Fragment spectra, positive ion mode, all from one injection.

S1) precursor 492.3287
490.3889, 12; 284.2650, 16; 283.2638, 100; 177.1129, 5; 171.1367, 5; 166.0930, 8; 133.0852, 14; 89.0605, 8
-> Tentative composition C28H46NO6+. A better scan would help confirm this. It comes off at 7.3 min.
Annotated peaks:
283.2638 = C18H35O2+
171.1367 = C10H19O2+

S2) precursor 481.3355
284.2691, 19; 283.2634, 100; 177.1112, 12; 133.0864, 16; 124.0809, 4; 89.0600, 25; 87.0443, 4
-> Small ions: 89.0600 C4H9O2+. Ranked ion formulas (unconfirmed): C24H49O9+ 0.34. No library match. It comes off at 7.3 min.

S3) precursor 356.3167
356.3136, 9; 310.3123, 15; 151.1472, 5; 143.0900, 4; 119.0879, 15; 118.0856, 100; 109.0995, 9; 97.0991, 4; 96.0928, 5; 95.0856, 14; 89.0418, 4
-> Likely N-Palmitoyl valine, CCCCCCCCCCCCCCCC(=O)NC(C(=O)O)C(C)C or a close isomer (C21H41NO3, [M+H]+). It comes off at 7.3 min.
Annotated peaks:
356.3136 = C21H42NO3+ precursor
151.1472 = C11H19+
118.0856 = C5H12NO2+
95.0856 = C7H11+
Ranked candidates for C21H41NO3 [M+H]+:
0.41 N-Palmitoyl valine, CCCCCCCCCCCCCCCC(=O)NC(C(=O)O)C(C)C
0.59 none of these

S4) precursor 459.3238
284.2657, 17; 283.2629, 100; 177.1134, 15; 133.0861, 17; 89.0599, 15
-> Tentative composition C27H43N2O4+. A better scan would help confirm this. It comes off at 7.4 min.
Annotated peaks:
283.2629 = C18H35O2+

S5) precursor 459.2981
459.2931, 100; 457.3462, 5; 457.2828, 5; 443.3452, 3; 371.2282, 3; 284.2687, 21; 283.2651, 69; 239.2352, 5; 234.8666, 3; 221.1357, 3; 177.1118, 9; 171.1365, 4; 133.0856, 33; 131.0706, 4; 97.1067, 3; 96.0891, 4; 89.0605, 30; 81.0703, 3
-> Tentative composition C24H43O8+. A better scan would help confirm this. It comes off at 7.4 min.

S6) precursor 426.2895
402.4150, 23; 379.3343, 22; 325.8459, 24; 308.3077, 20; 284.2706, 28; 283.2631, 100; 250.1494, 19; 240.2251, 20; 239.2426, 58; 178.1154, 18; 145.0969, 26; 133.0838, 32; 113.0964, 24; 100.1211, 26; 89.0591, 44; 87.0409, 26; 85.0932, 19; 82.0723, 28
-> Small ions: 145.0969 C6H13N2O2+, 113.0964 C7H13O+, 89.0591 C4H9O2+. No formula scored well. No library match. It comes off at 7.4 min.

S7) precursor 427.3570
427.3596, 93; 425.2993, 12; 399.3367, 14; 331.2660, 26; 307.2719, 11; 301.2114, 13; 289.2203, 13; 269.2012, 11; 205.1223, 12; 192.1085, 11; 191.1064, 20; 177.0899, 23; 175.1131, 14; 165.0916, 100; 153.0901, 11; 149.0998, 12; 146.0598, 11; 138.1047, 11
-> Small ions: 165.0916 C10H13O2+. Ranked ion formulas (unconfirmed): C29H47O2+ 0.36. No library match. It comes off at 7.4 min.

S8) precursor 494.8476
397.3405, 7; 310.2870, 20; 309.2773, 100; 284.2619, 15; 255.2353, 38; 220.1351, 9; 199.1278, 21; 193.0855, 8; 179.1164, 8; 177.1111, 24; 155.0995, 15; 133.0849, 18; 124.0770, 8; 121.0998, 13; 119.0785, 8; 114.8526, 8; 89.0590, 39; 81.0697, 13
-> Small ions: 89.0590 C4H9O2+, 81.0697 C6H9+. No formula scored well. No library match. It comes off at 7.4 min.

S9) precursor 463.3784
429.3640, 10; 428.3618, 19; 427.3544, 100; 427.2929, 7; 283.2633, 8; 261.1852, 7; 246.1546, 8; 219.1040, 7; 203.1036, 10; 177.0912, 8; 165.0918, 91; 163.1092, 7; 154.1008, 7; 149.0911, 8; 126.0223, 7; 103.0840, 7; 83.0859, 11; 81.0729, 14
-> Tentative composition C29H51O4+. It comes off at 7.4 min.
Annotated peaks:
428.3618 = C29H48O2+•
427.3544 = C29H47O2+ (2 H2O lost)
283.2633 = C18H35O2+
261.1852 = C17H25O2+
177.0912 = C11H13O2+
83.0859 = C6H11+
Ranked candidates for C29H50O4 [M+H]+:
0.07 Alpha-Tocospiro A, CC(=O)C1(O)C(C)=C(C)C(=O)C12CCC(C)(CCCC(C)CCCC(C)CCCC(C)C)O2
0.05 CC1=C(C)C(=O)C(CCC(C)(O)CCCC(C)CCCC(C)CCCC(C)CO)=C(C)C1=O
0.04 CC1=C(C)C(=O)C(CCC(C)(O)CCCC(C)CCCC(C)CCCC(C)(C)O)=C(C)C1=O
0.84 none of these

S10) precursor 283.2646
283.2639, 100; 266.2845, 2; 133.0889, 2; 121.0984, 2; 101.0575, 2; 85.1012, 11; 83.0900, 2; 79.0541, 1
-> C18H35O2+; most likely C18H34O2 as [M+H]+. No structure assigned. A better scan would help confirm this. It comes off at 7.4 min.
Annotated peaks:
283.2639 = C18H35O2+ precursor
85.1012 = C6H13+
79.0541 = C6H7+
Ranked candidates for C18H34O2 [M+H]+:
0.40 5-tetradecyloxolan-2-one, CCCCCCCCCCCCCCC1CCC(=O)O1
0.04 4-[4-(4-hydroxycyclohexyl)hexan-3-yl]cyclohexan-1-ol, CCC(C1CCC(O)CC1)C(CC)C1CCC(O)CC1
0.56 none of these

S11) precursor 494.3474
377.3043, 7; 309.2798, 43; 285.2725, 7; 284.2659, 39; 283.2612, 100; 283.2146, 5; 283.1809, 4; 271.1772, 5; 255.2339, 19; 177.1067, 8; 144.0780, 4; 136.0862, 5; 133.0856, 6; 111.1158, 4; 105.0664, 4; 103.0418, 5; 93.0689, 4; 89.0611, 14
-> Tentative composition C28H48NO6+. A better scan would help confirm this. It comes off at 7.5 min.
Annotated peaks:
377.3043 = C24H41O3+
309.2798 = C20H37O2+
283.2612 = C18H35O2+
111.1158 = C8H15+
93.0689 = C7H9+

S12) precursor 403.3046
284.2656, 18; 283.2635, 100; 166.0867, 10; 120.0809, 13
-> Small ions: 166.0867 C9H12NO2+, 120.0809 C8H10N+. Ranked ion formulas (unconfirmed): C22H43O6+ 0.37. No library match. It comes off at 7.5 min.

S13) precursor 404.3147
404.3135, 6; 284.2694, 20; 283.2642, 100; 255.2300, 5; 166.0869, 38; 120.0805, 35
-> Tentatively Phe-C16:0, CCCCCCCCCCCCCCCC(=O)NC(Cc1ccccc1)C(=O)O or a related isomer (C25H41NO3, [M+H]+). Class: Carboxylic acids and derivatives. It comes off at 7.5 min.
Annotated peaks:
404.3135 = C25H42NO3+ precursor
283.2642 = C18H35O2+
255.2300 = C16H31O2+
166.0869 = C9H12NO2+
120.0805 = C8H10N+
Ranked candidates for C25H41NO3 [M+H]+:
0.63 Phe-C16:0, CCCCCCCCCCCCCCCC(=O)NC(Cc1ccccc1)C(=O)O
0.37 none of these

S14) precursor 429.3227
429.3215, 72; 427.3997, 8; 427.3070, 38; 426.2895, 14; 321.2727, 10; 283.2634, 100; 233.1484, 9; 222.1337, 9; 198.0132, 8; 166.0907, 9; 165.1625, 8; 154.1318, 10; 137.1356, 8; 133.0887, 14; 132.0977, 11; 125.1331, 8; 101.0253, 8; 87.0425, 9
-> Tentative composition C24H45O6+. A better scan would help confirm this. It comes off at 7.5 min.
Annotated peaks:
429.3215 = C24H45O6+ precursor
283.2634 = C18H35O2+
165.1625 = C12H21+
125.1331 = C9H17+

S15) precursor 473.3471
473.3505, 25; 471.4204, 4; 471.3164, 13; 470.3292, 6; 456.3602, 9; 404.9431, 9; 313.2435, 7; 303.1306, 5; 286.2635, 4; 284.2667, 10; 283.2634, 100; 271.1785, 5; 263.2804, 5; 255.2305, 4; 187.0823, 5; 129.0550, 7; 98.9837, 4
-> Tentative composition C26H49O7+. It comes off at 7.5 min.
Annotated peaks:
473.3505 = C26H49O7+ precursor
283.2634 = C18H35O2+
255.2305 = C16H31O2+
129.0550 = C6H9O3+

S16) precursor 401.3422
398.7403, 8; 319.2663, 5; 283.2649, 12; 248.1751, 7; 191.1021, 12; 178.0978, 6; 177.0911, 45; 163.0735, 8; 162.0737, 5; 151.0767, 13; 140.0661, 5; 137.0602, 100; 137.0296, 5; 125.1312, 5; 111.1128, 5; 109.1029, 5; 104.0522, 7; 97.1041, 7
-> C27H45O2+; most likely C27H44O2 as [M+H]+. No structure assigned. A better scan would help confirm this. It comes off at 7.5 min.
Annotated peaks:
177.0911 = C11H13O2+
137.0602 = C8H9O2+
125.1312 = C9H17+
Ranked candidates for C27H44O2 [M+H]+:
0.11 2,8-dimethyl-2-(4,8,12-trimethyltridecyl)chromen-6-ol, Cc1cc(O)cc2c1OC(C)(CCCC(C)CCCC(C)CCCC(C)C)C=C2
0.09 CC(=CCCC1(C)CCc2cc(O)cc(C)c2O1)CCCC(C)CCCC(C)C
0.09 CC(=CCCC(C)CCCC1(C)CCc2cc(O)cc(C)c2O1)CCCC(C)C
0.71 none of these

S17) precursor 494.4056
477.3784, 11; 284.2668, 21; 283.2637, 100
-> The ion is C26H56NO7+. Much of the strong signal is not assigned to this ion. It comes off at 7.6 min.

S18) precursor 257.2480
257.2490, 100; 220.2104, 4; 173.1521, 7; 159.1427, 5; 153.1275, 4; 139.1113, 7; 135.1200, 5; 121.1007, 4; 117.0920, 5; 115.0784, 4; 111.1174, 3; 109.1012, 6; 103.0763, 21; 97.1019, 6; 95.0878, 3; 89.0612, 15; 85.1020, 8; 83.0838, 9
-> Small ions: 111.1174 C8H15+, 97.1019 C7H13+, 85.1020 C6H13+. No formula scored well. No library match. It comes off at 7.6 min.

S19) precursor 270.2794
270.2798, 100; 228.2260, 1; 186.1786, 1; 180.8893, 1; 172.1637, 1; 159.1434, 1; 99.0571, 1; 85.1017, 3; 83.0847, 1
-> Tentative composition C17H36NO+. It comes off at 7.6 min.

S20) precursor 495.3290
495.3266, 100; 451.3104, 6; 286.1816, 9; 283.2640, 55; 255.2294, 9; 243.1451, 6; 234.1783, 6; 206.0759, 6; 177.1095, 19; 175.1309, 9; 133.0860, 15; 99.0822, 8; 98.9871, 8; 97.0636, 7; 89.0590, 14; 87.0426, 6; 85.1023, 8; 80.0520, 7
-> Small ions: 89.0590 C4H9O2+. No formula scored well. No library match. It comes off at 7.6 min.

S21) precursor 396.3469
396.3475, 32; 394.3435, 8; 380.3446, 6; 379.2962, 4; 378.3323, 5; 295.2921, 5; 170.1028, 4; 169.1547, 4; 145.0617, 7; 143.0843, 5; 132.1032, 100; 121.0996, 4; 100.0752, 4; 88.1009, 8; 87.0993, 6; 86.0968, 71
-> The ion is C24H46NO3+. A better scan would help confirm this. It comes off at 7.6 min.

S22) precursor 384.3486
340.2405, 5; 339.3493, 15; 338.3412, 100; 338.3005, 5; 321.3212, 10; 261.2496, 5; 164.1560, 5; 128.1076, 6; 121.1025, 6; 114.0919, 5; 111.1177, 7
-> Tentative composition C23H46NO3+. It comes off at 7.7 min.
Annotated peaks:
338.3412 = C22H44NO+ (CH2O2 lost)
128.1076 = C7H14NO+
114.0919 = C6H12NO+

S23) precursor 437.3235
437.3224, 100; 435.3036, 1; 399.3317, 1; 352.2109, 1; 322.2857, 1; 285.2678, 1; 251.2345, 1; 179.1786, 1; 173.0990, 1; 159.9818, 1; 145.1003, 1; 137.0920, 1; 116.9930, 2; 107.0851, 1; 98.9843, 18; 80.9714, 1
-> Tentative composition C24H46NaO5+. This ion alone may not settle the call. It comes off at 7.7 min.
Annotated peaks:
437.3224 = C24H46NaO5+ precursor
251.2345 = C15H32NaO+
179.1786 = C13H23+
145.1003 = C11H13+
107.0851 = C8H11+

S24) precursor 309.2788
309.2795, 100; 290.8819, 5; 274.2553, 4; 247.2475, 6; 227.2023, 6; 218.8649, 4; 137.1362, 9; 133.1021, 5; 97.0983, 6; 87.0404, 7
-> Tentative composition C20H37O2+. It comes off at 7.7 min.

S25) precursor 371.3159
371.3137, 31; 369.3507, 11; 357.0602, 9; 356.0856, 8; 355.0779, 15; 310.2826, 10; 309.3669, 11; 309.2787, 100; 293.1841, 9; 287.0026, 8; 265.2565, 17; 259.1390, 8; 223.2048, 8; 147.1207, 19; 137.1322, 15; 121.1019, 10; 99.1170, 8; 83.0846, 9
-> Tentative composition C22H43O4+. It comes off at 7.7 min.
Annotated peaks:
371.3137 = C22H43O4+ precursor
309.2787 = C20H37O2+ (C2H6O2 lost)
223.2048 = C15H27O+
137.1322 = C10H17+
121.1019 = C9H13+
99.1170 = C7H15+
83.0846 = C6H11+

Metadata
Sample origin: Homo sapiens
Instrument: maXis
Study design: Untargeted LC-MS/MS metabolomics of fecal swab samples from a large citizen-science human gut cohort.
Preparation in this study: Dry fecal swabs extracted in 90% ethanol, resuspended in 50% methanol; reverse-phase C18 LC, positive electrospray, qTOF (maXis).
Material: feces
Extract: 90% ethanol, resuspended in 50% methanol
Clinical group: unhealthy (not otherwise specified)
Dataset: AmericanGut3K dataset
Tags: Fecal
Accession: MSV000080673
